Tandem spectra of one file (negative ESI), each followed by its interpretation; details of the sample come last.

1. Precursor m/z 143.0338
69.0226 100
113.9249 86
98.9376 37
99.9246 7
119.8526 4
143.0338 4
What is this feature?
Likely inorganic or metal-containing ion. A better scan would help confirm this. The spectrum may be mixed. Elutes at 4.6 min. CE 21.5.

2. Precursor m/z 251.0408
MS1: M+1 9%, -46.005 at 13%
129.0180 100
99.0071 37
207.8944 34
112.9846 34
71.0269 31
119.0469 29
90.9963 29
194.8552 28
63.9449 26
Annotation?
Best ion formula, uncertain: C8H11O9-. A better scan would help confirm this. Much of the strong signal is not assigned to this ion. Elutes at 4.5 min. CE 21.5.

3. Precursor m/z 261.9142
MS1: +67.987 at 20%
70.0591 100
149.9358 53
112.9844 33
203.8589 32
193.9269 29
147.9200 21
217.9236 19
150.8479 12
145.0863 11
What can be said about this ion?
Likely inorganic or metal-containing ion. A better scan would help confirm this. Elutes at 4.3 min. CE 21.5.

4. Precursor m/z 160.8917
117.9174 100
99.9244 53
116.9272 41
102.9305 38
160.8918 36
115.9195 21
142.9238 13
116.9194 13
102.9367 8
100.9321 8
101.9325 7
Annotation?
Likely inorganic or metal-containing ion. The spectrum may be mixed. Elutes at 4.2 min. CE 21.5.

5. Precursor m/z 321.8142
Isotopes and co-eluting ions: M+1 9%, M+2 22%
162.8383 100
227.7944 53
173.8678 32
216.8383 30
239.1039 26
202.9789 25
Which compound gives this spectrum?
Likely inorganic or metal-containing ion. Elutes at 4.5 min. CE 21.5.

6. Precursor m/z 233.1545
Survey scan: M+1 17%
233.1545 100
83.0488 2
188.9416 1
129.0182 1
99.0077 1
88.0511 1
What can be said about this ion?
Best ion formula, uncertain: C15H21O2-. Another ion of the same compound would help confirm this. Elutes at 4.3 min. CE 21.5.

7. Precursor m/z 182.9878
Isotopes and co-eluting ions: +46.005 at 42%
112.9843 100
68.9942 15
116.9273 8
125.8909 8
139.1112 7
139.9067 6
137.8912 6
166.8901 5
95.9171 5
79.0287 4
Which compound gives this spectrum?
Likely inorganic or metal-containing ion. Elutes at 4.2 min. CE 21.5.

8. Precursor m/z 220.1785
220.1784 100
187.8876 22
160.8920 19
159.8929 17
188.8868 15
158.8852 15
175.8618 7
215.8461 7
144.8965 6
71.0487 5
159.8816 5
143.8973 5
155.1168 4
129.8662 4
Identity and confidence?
Likely inorganic or metal-containing ion. The spectrum may be mixed. Elutes at 4.6 min. CE 21.5.

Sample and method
Species: Solanum lycopersicum
Instrument: Thermo Q Exactive Plus Orbitrap
Strain: Moneymaker
Method: C30 reversed phase, negative mode
Material: roots
Treatment: hypoxia (48 h waterlogging)
Extract: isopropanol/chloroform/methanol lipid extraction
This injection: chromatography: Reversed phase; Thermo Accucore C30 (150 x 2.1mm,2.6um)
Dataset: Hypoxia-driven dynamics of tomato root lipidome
